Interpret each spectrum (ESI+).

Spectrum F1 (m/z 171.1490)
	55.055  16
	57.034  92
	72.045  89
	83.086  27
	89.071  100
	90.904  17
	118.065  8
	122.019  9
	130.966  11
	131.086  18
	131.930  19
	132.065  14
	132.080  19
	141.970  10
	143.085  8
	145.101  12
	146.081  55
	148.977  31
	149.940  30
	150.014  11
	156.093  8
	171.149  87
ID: Likely formula C9H18N2O ([M+H]+, ion C9H19N2O+). (p = 0.80). RT = 2.7 min.
Peaks: 55.055: C4H7+; 57.034: C3H5O+; 72.045: C3H6NO+ loss of C6H13N; 83.086: C6H11+ loss of C3H8N2O; 89.071: C3H9N2O+ loss of C6H10; 171.149: C9H19N2O+ precursor

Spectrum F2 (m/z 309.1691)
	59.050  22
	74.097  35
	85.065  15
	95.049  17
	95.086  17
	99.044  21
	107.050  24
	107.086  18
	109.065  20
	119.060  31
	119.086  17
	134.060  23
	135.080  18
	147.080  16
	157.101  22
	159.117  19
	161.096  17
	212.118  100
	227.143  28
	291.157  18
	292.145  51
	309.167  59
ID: Low-mass fragments fit 147.080 C10H11O+, 135.080 C9H11O+, 134.060 C8H8NO+, 119.086 C9H11+, 119.060 C7H7N2+, 109.065 C7H9O+, 107.086 C8H11+, 107.050 C7H7O+, 99.044 C5H7O2+, 95.086 C7H11+, 95.049 C6H7O+, 85.065 C5H9O+. No confident formula. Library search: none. RT = 2.7 min

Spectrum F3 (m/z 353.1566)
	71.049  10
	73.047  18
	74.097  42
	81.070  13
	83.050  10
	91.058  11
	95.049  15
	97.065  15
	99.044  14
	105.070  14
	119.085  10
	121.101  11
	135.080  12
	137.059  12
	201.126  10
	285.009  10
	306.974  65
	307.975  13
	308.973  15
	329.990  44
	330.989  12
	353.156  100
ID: Tentative composition C16H26NaO7+. This spectrum alone may not be enough to confirm it. (p = 0.54). RT = 2.5 min.
Peaks: 71.049: C4H7O+; 81.070: C6H9+; 83.050: C5H7O+; 95.049: C6H7O+; 97.065: C6H9O+; 99.044: C5H7O2+; 105.070: C8H9+; 119.085: C9H11+; 135.080: C9H11O+; 137.059: C8H9O2+; 201.126: C12H18NaO+; 353.156: C16H26NaO7+ precursor

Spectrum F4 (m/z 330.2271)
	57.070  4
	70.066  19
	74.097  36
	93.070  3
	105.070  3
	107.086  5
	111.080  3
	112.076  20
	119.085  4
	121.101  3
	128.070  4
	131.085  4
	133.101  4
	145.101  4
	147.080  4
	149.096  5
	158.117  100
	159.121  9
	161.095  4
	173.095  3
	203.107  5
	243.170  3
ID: Tentative composition C17H32NO5+. (p = 0.83). RT = 2.8 min.
Peaks: 57.070: C4H9+; 70.066: C4H8N+; 74.097: C4H12N+; 107.086: C8H11+; 112.076: C6H10NO+; 119.085: C9H11+; 128.070: C6H10NO2+; 149.096: C10H13O+; 158.117: C8H16NO2+

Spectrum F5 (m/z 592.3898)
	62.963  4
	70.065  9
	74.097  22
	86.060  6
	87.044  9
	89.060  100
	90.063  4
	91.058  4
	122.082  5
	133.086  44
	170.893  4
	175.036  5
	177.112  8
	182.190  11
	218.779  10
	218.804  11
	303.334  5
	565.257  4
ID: Tentative composition C26H58NO13+. (p = 0.90). RT = 2.7 min.
Peaks: 87.044: C4H7O2+; 89.060: C4H9O2+; 177.112: C8H17O4+; 182.190: C12H24N+

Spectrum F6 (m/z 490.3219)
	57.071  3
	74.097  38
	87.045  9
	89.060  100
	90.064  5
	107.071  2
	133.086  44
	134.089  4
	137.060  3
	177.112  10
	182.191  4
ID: Tentative composition C21H48NO11+. (p = 0.69). RT = 2.7 min.
Peaks: 87.045: C4H7O2+; 89.060: C4H9O2+; 177.112: C8H17O4+; 182.191: C12H24N+

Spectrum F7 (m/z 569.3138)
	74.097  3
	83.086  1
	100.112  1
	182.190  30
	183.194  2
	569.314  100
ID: Ion formula C24H50NaO13+; adduct and structure open. Another ion of the same compound would help confirm this. RT = 2.7 min

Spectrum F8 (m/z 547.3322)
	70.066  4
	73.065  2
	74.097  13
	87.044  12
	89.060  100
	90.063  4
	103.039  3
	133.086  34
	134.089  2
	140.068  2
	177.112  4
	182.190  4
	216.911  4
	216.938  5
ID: [M+H]+ of C24H50O13, probably dodecaethylene glycol, OCCOCCOCCOCCOCCOCCOCCOCCOCCOCCOCCOCCO. (p = 0.82). RT = 2.7 min.
Chance of each structure for C24H50O13 [M+H]+: dodecaethylene glycol, OCCOCCOCCOCCOCCOCCOCCOCCOCCOCCOCCOCCO 0.82; none of these 0.18
Peaks: 87.044: C4H7O2+; 89.060: C4H9O2+ from *CCOCCO

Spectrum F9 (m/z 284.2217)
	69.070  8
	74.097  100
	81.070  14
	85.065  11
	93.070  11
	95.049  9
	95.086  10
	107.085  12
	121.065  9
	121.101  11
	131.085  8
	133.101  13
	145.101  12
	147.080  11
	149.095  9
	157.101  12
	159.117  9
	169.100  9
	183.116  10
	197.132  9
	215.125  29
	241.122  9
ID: Tentative composition C16H30NO3+. (p = 0.84). RT = 2.7 min.
Peaks: 69.070: C5H9+; 81.070: C6H9+; 85.065: C5H9O+; 93.070: C7H9+; 95.049: C6H7O+; 95.086: C7H11+; 107.085: C8H11+; 121.065: C8H9O+; 147.080: C10H11O+; 149.095: C10H13O+

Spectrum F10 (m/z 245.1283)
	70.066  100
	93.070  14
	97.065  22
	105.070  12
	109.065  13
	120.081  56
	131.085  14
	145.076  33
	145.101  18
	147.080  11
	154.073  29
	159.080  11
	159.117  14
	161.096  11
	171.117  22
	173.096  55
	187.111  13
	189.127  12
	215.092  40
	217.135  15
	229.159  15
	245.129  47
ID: [M+H]+ of C14H16N2O2; probably cyclo(L-Phe-D-Pro), O=C1NC(Cc2ccccc2)C(=O)N2CCCC12 or a near isomer. (p = 0.77). RT = 2.5 min.
Chance of each structure for C14H16N2O2 [M+H]+: cyclo(L-Phe-D-Pro), O=C1NC(Cc2ccccc2)C(=O)N2CCCC12 0.77; O=C1NC(=O)C(Cc2ccccc2)N2CCCC12 0.03; none of these 0.20
Peaks: 70.066: C4H8N+; 93.070: C7H9+; 97.065: C6H9O+; 105.070: C8H9+; 109.065: C7H9O+; 120.081: C8H10N+; 145.076: C9H9N2+; 147.080: C10H11O+ loss of C4H6N2O; 154.073: C7H10N2O2+•; 159.080: C11H11O+ loss of C3H6N2O; 161.096: C11H13O+ loss of C3H4N2O; 171.117: C13H15+ loss of CH2N2O2; 173.096: C12H13O+ loss of C2H4N2O; 187.111: C13H15O+ loss of CH2N2O; 189.127: C13H17O+ loss of CN2O; 245.129: C14H17N2O2+ precursor

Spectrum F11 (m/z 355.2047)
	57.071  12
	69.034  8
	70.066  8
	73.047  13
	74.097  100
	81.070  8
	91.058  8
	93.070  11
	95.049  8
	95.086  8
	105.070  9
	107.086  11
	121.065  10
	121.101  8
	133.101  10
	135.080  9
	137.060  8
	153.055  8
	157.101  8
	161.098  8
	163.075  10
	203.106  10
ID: Candidate ion formulas, none certain: C18H31N2O3S+ (81% of fragment height). If right, neutral C18H30N2O3S, [M+H]+. Assuming C18H31N2O3S+: peaks explained: 203.106 C13H15O2+, 163.075 C10H11O2+, 157.101 C12H13+, 153.055 C8H9O3+, 137.060 C8H9O2+, 135.080 C9H11O+, 121.065 C8H9O+, 107.086 C8H11+, 105.070 C8H9+, 95.086 C7H11+, 95.049 C6H7O+, 93.070 C7H9+, 91.058 C4H11S+, 81.070 C6H9+, 74.097 C4H12N+, 70.066 C4H8N+, 69.034 C4H5O+, 57.071 C4H9+. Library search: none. RT = 2.5 min

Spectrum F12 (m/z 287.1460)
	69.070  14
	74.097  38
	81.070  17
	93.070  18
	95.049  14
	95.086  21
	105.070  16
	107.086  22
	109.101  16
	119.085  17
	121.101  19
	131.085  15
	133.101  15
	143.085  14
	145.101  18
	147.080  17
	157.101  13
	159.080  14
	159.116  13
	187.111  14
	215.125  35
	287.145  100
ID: Low-mass fragments fit 159.080 C11H11O+, 143.085 C11H11+, 119.085 C9H11+, 109.101 C8H13+, 107.086 C8H11+, 105.070 C8H9+, 95.086 C7H11+, 95.049 C6H7O+, 93.070 C7H9+, 81.070 C6H9+, 69.070 C5H9+. No confident formula. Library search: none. RT = 2.7 min

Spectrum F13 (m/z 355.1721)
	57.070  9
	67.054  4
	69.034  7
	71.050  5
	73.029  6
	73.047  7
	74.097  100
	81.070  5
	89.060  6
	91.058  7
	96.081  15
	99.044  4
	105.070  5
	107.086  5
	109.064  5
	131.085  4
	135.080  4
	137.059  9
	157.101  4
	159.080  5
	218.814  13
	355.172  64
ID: Low-mass fragments fit 96.081 C6H10N+, 89.060 C4H9O2+, 73.029 C3H5O2+, 69.034 C4H5O+, 57.070 C4H9+. No confident formula. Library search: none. RT = 2.7 min

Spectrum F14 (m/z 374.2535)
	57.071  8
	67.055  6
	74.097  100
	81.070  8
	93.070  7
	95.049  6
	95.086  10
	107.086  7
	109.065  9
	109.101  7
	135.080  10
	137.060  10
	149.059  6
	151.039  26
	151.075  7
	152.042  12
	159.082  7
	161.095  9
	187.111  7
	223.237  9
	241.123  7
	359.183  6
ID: Tentative composition C19H36NO6+. (p = 0.58). RT = 2.5 min.
Peaks: 57.071: C4H9+; 67.055: C5H7+; 74.097: C4H12N+; 81.070: C6H9+; 93.070: C7H9+; 95.049: C6H7O+; 95.086: C7H11+; 107.086: C8H11+; 109.065: C7H9O+; 109.101: C8H13+; 135.080: C9H11O+; 137.060: C8H9O2+; 149.059: C9H9O2+; 151.039: C8H7O3+; 151.075: C9H11O2+; 159.082: C11H11O+; 161.095: C11H13O+; 187.111: C13H15O+

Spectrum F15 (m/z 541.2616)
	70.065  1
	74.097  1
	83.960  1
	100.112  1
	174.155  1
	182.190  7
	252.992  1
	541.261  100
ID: Low-mass fragments fit 100.112 C6H14N+, 70.065 C4H8N+. No confident formula. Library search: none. RT = 2.6 min

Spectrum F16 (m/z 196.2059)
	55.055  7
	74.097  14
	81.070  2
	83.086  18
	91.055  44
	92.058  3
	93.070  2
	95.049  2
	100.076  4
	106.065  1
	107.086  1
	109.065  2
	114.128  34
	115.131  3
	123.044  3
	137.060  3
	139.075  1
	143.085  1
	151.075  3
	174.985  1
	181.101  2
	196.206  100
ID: Ion formula C13H26N+; adduct and structure open. (p = 0.98). RT = 2.7 min.
Peaks: 55.055: C4H7+; 74.097: C4H12N+; 81.070: C6H9+; 83.086: C6H11+; 93.070: C7H9+; 114.128: C7H16N+ loss of C6H10; 196.206: C13H26N+ precursor

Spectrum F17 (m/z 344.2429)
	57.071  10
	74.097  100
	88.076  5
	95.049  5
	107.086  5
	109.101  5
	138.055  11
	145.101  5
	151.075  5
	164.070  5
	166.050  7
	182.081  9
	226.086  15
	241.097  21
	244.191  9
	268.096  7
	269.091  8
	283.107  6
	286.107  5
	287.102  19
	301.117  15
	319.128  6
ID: Tentative composition C18H34NO5+. (p = 0.88). RT = 2.5 min.
Peaks: 57.071: C4H9+; 74.097: C4H12N+; 88.076: C4H10NO+; 95.049: C6H7O+; 107.086: C8H11+; 109.101: C8H13+; 138.055: C7H8NO2+; 151.075: C9H11O2+; 164.070: C9H10NO2+; 166.050: C8H8NO3+; 182.081: C9H12NO3+; 244.191: C13H26NO3+

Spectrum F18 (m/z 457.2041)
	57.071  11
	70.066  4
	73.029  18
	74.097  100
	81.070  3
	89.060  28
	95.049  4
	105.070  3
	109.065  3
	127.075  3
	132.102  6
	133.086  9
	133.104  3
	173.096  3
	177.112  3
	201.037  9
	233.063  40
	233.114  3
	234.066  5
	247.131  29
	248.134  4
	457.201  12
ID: Low-mass fragments fit 132.102 C6H14NO2+, 89.060 C4H9O2+. Possible markers: 89.060 (polyethylene glycol unit). No confident formula. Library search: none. RT = 2.7 min

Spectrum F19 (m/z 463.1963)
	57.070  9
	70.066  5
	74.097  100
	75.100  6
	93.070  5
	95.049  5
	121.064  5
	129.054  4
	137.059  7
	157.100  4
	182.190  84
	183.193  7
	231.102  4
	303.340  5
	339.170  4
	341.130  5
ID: Low-mass fragments fit 74.097 C4H12N+, 70.066 C4H8N+, 57.070 C4H9+. No confident formula. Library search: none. RT = 2.7 min

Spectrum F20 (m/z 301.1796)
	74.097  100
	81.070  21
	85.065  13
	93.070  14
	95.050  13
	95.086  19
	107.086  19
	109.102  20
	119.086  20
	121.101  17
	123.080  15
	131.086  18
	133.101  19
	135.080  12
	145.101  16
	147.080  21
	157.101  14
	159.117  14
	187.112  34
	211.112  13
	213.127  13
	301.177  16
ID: Low-mass fragments fit 157.101 C12H13+, 135.080 C9H11O+, 123.080 C8H11O+, 119.086 C9H11+, 109.102 C8H13+, 107.086 C8H11+, 95.086 C7H11+, 95.050 C6H7O+, 93.070 C7H9+, 85.065 C5H9O+, 81.070 C6H9+, 74.097 C4H12N+. No confident formula. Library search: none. RT = 2.7 min

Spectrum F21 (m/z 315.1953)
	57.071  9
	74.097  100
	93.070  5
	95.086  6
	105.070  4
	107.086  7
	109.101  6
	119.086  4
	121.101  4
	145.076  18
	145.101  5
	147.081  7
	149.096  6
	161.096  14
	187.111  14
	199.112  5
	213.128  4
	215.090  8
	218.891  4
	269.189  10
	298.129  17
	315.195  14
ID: Tentative composition C20H27O3+. Much of the strong signal is not assigned to this ion. RT = 2.7 min

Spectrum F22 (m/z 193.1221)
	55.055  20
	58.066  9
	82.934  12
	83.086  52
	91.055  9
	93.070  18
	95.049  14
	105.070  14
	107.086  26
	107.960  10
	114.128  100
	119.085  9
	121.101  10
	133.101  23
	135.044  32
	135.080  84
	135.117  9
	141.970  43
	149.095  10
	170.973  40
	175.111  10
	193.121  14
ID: Ion formula C12H17O2+; adduct and structure open. (p = 1.00). RT = 2.7 min.
Peaks: 55.055: C4H7+; 83.086: C6H11+; 91.055: C7H7+; 93.070: C7H9+; 95.049: C6H7O+ loss of C6H10O; 105.070: C8H9+ loss of C4H8O2; 107.086: C8H11+ loss of C4H6O2; 119.085: C9H11+ loss of C3H6O2; 135.044: C8H7O2+ loss of C4H10; 135.080: C9H11O+ loss of C3H6O; 149.095: C10H13O+ loss of C2H4O; 175.111: C12H15O+ loss of H2O; 193.121: C12H17O2+ precursor

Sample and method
Source given for the study: environmental samples
MS platform: Q Exactive HF
Preparation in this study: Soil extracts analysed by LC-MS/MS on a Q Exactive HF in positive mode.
Setting: forest
Method: positive mode LC-MS/MS, Q Exactive HF
Material: forest soil
Data set: Tuebingen Forest Soil Meta-Metabolome
Keywords: Soil, Meta-Metabolome
MassIVE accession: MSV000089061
